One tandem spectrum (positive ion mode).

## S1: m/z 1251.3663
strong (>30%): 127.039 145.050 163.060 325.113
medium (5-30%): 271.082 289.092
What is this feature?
Low-mass fragments fit 163.060 C6H11O5+, 145.050 C6H9O4+, 127.039 C6H7O3+. Commonly read as 163.060 (hexose oxonium), though other structures fit. Retention 49 s.

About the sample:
Organism: Burkholderia
MS platform: Orbitrap ID-X
Preparation in this study: Culture extracts made by butanol extraction, XAD resin adsorption or methanol pellet extraction; non-targeted LC-MS/MS on an Orbitrap ID-X.
Method: Orbitrap ID-X LC-MS/MS
Extract: methanol pellet extraction
Dataset: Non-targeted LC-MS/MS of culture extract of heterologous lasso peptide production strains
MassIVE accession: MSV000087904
